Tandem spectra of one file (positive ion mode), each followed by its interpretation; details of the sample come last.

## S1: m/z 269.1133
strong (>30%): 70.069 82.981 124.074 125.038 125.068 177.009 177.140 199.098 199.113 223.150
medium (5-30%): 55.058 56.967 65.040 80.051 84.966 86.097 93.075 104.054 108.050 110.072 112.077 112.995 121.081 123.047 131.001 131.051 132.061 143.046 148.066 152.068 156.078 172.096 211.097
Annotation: Best ion formula, uncertain: C12H17N2O5+. This spectrum alone may not be enough to confirm it. Retention time: 5.4 min.

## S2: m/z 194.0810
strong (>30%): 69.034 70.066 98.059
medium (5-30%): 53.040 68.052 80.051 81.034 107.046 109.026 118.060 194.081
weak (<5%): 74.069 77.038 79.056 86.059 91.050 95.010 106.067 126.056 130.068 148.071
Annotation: Best ion formula, uncertain: C10H12NO3+. This spectrum alone may not be enough to confirm it. Retention time: 5.5 min.

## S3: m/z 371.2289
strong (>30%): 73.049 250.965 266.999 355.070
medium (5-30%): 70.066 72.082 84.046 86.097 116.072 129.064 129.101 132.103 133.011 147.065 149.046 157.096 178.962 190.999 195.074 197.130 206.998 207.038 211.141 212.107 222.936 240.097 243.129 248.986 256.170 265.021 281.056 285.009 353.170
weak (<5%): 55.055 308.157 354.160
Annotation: Likely siloxane background ion. A better scan would help confirm this. Retention time: 5.4 min.

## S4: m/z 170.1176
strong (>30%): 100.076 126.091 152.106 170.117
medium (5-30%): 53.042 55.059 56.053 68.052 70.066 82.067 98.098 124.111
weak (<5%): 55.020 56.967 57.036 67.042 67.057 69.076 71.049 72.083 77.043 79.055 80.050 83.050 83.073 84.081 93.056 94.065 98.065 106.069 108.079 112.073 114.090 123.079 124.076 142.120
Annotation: Low-mass fragments fit 100.076 C5H10NO+, 84.081 C5H10N+, 83.050 C5H7O+, 80.050 C5H6N+, 79.055 C6H7+, 70.066 C4H8N+. Retention time: 5.4 min.

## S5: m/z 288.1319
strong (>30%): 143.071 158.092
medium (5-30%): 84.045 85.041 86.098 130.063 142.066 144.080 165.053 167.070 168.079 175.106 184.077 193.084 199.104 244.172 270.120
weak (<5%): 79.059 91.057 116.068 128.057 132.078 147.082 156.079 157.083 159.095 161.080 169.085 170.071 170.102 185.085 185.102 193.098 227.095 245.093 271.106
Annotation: Ranked ion formulas (unconfirmed): C15H18N3O3+, score 0.59. If right, neutral C15H17N3O3, [M+H]+. Assuming C15H18N3O3+: main product ions: 271.106 C15H15N2O3+, 167.070 C9H11O3+, 158.092 C6H12N3O2+, 144.080 C10H10N+, 143.071 C7H11O3+, 142.066 C10H8N+, 84.045 C4H6NO+. Retention time: 5.4 min.

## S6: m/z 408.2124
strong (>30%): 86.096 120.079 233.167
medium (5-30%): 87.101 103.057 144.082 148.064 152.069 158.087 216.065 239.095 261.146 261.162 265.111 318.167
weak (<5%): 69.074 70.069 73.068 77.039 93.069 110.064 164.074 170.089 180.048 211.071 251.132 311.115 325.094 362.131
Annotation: C20H30N3O6+; most likely C20H29N3O6 as [M+H]+. No structure assigned. Likely class: Polypeptides. Retention time: 5.4 min.
Peak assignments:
318.167 C13H24N3O6+
265.111 C17H15NO2+•
261.162 C15H21N2O2+
261.146 C11H21N2O5+
216.065 C12H10NO3+
144.082 C10H10N+
86.096 C5H12N+
Possible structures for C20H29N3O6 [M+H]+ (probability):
Leu-Phe-Glu, CC(C)CC(N)C(=O)NC(Cc1ccccc1)C(=O)NC(CCC(=O)O)C(=O)O (0.28)
Ile-Phe-Glu, CCC(C)C(N)C(=O)NC(Cc1ccccc1)C(=O)NC(CCC(=O)O)C(=O)O (0.17)
none of these (0.55)

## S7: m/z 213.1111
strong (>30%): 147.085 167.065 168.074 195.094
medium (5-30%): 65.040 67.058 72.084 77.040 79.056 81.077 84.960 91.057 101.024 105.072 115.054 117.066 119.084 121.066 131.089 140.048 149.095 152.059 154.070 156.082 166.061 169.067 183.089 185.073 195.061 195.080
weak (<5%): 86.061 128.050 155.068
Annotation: Neutral losses: CH2O2 + H2O to 149.095. Low-mass fragments fit 121.066 C8H9O+, 101.024 C4H5O3+. Retention time: 5.4 min.

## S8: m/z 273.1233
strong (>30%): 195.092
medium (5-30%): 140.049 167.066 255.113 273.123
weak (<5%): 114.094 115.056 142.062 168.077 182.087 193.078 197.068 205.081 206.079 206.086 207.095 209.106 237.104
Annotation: Tentatively 4-(9H-Pyrido[3,4-b]indol-1-yl)-1,2,4-butanetriol, OCC(O)CC(O)c1nccc2c1[nH]c1ccccc12 or a related isomer (C15H16N2O3, [M+H]+). Likely class: Harmala alkaloids. Retention time: 5.4 min.
Peak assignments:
273.123 C15H17N2O3+ precursor
255.113 C15H15N2O2+
195.092 C13H11N2+
140.049 C10H6N+
Possible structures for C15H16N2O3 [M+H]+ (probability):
4-(9H-Pyrido[3,4-b]indol-1-yl)-1,2,4-butanetriol, OCC(O)CC(O)c1nccc2c1[nH]c1ccccc12 (0.21)
OCC(O)C(O)Cc1nccc2c1[nH]c1ccccc12 (in silico) (0.04)
none of these (0.75)

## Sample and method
Source given for the study: vinegar
Mass spectrometer: Agilent 5977B,  TripleTOF5600
Material: commercial vinegar
Dataset: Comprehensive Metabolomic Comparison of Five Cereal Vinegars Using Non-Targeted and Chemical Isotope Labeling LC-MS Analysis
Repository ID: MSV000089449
